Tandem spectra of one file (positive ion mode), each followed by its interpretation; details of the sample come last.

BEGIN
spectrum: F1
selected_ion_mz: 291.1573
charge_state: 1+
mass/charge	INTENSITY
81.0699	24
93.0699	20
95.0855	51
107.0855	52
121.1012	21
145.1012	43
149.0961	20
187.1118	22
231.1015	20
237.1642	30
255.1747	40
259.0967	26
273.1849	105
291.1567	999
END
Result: Tentative composition C15H24NaO4+. Another ion of the same compound would help confirm this. tR 4.7 min.

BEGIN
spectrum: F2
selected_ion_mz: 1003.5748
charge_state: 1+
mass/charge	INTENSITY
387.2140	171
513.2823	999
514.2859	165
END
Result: Tentative composition C56H84NaO14+. tR 4.8 min.

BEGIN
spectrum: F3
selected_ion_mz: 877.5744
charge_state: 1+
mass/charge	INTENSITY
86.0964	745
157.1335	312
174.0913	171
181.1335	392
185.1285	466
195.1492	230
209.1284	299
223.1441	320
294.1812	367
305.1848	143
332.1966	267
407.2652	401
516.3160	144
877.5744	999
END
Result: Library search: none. No confident formula. By mass alone: 157.1335 C8H17N2O+, 86.0964 C5H12N+. Possible markers: 86.0964 (leucine or isoleucine immonium). tR 5.0 min.

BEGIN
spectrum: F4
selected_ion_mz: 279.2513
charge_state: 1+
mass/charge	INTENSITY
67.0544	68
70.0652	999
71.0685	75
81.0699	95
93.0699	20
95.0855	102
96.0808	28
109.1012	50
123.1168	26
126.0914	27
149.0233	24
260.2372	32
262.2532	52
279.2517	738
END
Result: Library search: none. No confident formula. By mass alone: 70.0652 C4H8N+, 67.0544 C5H7+. Possible markers: 70.0652 (proline immonium). tR 5.1 min.

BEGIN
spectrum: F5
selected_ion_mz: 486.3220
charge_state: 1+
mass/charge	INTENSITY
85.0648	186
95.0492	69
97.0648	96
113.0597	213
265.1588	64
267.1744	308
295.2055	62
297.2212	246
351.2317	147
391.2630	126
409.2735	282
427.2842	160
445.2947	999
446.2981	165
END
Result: Tentative composition C29H44NO5+. Another ion of the same compound would help confirm this. tR 5.2 min.

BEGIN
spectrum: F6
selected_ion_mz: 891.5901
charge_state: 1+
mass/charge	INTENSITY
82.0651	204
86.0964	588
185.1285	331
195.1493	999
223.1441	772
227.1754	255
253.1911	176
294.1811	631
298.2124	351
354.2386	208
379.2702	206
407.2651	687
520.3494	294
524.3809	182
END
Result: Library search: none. No confident formula. By mass alone: 86.0964 C5H12N+, 82.0651 C5H8N+. Possible markers: 86.0964 (leucine or isoleucine immonium). tR 5.2 min.

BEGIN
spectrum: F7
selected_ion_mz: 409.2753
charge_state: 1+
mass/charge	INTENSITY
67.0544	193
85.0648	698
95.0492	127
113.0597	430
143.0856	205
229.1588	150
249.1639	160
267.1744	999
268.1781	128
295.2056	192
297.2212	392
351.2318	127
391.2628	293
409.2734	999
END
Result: Tentative composition C27H37O3+. tR 5.2 min.

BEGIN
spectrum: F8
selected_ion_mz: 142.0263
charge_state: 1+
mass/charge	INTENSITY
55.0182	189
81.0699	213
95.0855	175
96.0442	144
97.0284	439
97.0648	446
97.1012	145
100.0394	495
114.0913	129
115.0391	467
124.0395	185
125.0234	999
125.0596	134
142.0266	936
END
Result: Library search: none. No confident formula. By mass alone: 125.0234 C6H5O3+, 97.0284 C5H5O2+. tR 5.2 min.

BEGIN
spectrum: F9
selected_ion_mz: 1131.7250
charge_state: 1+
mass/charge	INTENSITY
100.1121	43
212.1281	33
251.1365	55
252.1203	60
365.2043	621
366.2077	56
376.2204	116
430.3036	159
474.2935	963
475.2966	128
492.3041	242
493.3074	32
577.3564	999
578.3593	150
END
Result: The ion is C56H100N8NaO14+. Likely class: Carboxylic acids and derivatives. tR 4.8 min.

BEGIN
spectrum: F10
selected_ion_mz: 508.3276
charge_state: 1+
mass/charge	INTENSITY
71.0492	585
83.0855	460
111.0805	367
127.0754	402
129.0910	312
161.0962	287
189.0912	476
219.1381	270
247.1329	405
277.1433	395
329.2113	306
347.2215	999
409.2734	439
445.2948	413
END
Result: Ion C28H46NO7+, likely [M+NH4]+ of C28H42O7; structure open. tR 4.8 min.

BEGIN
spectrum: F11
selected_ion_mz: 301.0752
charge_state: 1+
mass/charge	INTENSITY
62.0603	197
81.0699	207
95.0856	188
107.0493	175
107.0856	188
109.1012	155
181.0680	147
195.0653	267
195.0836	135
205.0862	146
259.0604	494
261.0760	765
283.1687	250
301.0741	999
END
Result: Tentative composition C18H15NaOP+. Another ion of the same compound would help confirm this. tR 5.0 min.

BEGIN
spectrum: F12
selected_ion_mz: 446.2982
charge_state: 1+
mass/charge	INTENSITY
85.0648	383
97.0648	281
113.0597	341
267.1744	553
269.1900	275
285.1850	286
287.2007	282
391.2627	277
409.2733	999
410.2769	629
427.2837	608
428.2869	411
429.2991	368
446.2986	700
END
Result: Ion C27H41O5+, likely [M+H]+ of C27H40O5; structure open. The selected precursor is its M+1 isotope peak. tR 5.0 min.

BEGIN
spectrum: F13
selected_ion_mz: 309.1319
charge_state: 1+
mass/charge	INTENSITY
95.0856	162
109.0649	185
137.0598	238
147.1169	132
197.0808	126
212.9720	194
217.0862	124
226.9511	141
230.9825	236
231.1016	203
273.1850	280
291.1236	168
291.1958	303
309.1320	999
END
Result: Tentative composition C16H21O6+. A better scan would help confirm this. tR 4.7 min.

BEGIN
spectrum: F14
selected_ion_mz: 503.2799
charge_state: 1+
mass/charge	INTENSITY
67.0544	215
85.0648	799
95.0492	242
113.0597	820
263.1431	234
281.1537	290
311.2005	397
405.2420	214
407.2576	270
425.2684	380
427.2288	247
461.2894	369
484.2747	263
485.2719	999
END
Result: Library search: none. No confident formula. By mass alone: 113.0597 C6H9O2+, 95.0492 C6H7O+, 85.0648 C5H9O+. tR 4.6 min.

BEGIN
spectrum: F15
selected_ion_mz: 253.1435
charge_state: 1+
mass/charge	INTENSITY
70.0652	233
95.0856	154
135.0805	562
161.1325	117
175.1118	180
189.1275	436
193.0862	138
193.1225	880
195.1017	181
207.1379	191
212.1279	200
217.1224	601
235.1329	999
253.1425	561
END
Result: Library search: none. No confident formula. Precursor loses H2O to 235.1329, 2 H2O to 217.1224, C2H4O2 to 193.1225, CH2O2 + H2O to 189.1275. By mass alone: 135.0805 C9H11O+, 95.0856 C7H11+, 70.0652 C4H8N+. Possible markers: 70.0652 (proline immonium). tR 4.7 min.

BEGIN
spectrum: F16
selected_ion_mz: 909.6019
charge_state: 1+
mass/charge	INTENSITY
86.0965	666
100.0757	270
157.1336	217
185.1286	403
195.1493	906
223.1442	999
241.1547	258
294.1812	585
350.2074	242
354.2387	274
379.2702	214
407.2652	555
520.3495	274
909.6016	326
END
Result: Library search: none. No confident formula. By mass alone: 157.1336 C8H17N2O+, 100.0757 C5H10NO+, 86.0965 C5H12N+. Possible markers: 86.0965 (leucine or isoleucine immonium). tR 5.1 min.

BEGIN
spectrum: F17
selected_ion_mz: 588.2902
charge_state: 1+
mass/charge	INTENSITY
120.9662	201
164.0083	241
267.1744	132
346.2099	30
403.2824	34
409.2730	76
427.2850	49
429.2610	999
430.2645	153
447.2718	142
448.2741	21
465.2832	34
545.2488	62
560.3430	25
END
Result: Ion C26H48NNaO10P+, likely [M+Na]+ of C26H48NO10P; structure open. tR 5.2 min.

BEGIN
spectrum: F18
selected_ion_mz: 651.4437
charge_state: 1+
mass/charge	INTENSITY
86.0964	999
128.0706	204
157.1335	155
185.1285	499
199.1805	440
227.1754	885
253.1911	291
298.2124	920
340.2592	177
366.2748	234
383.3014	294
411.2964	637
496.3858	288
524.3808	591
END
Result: Ion C33H59N6O7+, likely [M+H]+ of C33H58N6O7; structure open. tR 4.7 min.

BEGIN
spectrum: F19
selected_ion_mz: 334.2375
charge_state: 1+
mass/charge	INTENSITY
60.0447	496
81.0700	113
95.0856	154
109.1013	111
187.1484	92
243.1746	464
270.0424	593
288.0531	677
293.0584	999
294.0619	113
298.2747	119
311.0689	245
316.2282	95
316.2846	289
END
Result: Ion C20H32NO3+, likely [M+H]+ of C20H31NO3; structure open. Some main peaks are unassigned, so the spectrum may be mixed. tR 5.1 min.

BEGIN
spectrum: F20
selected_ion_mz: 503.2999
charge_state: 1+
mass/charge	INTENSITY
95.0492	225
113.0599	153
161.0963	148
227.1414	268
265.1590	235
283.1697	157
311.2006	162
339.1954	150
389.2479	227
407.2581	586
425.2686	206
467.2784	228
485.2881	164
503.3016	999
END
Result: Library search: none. No confident formula. Precursor loses 2 H2O to 467.2784. By mass alone: 113.0599 C6H9O2+, 95.0492 C6H7O+. tR 5.1 min.

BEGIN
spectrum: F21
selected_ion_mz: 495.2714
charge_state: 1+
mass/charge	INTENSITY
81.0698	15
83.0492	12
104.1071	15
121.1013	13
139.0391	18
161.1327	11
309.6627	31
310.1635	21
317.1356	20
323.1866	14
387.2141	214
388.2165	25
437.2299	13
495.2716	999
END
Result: Tentative composition C28H40NaO6+. Another ion of the same compound would help confirm this. tR 5.2 min.

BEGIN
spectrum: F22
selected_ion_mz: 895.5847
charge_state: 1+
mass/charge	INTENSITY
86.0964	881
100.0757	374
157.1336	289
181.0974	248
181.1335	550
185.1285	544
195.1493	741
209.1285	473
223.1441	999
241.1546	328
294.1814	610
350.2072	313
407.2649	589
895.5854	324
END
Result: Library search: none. No confident formula. By mass alone: 157.1336 C8H17N2O+, 100.0757 C5H10NO+, 86.0964 C5H12N+. Possible markers: 86.0964 (leucine or isoleucine immonium). tR 4.9 min.

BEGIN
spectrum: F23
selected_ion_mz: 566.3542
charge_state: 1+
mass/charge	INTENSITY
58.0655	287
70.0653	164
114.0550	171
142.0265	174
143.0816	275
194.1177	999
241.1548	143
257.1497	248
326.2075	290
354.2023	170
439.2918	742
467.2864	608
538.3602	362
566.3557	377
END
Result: [M+H]+ of C28H47N5O7; a weak lead is CCC(C)C1NC(=O)C2CCCN2C(=O)C(CC(C)C)OC(=O)CCNC(=O)C(C)NC(=O)C(C(C)C)NC1=O or something close to it. Likely class: Peptidomimetics. tR 5.1 min.

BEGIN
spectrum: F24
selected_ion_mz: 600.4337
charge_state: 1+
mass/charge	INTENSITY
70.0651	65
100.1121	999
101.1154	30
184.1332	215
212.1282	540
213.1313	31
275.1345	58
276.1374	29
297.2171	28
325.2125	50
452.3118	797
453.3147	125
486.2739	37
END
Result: Ion C30H58N5O7+, likely [M+NH4]+ of C30H54N4O7; structure open. Likely class: Carboxylic acids and derivatives. tR 4.8 min.

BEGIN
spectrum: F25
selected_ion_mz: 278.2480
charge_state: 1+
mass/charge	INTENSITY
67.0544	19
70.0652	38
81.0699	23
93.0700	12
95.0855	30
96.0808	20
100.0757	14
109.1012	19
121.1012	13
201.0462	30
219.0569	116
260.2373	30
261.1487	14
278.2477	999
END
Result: The ion is C18H32NO+. tR 4.9 min.

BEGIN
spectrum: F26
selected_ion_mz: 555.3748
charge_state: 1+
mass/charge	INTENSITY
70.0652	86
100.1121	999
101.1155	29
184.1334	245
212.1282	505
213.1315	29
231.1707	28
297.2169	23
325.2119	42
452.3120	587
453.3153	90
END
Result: Ion C28H51N4O7+, likely [M+H]+ of C28H50N4O7; structure open. tR 4.8 min.

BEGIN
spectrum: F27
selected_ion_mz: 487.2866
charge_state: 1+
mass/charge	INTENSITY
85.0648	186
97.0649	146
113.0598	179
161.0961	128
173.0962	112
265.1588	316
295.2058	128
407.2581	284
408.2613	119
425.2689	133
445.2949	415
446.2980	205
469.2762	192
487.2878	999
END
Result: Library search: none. No confident formula. Precursor loses H2O to 469.2762. By mass alone: 113.0598 C6H9O2+, 97.0649 C6H9O+, 85.0648 C5H9O+. tR 4.9 min.

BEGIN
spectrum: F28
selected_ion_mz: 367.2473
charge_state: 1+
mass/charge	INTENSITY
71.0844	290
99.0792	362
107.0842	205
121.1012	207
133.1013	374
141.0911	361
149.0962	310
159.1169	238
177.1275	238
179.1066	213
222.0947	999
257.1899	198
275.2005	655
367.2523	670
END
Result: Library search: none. No confident formula. By mass alone: 149.0962 C10H13O+, 141.0911 C8H13O2+, 133.1013 C10H13+. tR 4.7 min.

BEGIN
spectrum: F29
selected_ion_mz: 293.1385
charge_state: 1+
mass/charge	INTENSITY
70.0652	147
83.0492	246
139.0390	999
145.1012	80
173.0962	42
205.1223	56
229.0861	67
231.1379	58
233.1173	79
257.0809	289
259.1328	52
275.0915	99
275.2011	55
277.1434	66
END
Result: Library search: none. No confident formula. By mass alone: 139.0390 C7H7O3+, 83.0492 C5H7O+, 70.0652 C4H8N+. tR 5.2 min.

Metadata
Species: Alternaria
MS platform: Q Exactive
Time: 3 weeks
Material: fungal culture extract
Method: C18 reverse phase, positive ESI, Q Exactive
Extract: ethyl acetate
Data set: Chemical and Genetic Fungal Diversity
Repository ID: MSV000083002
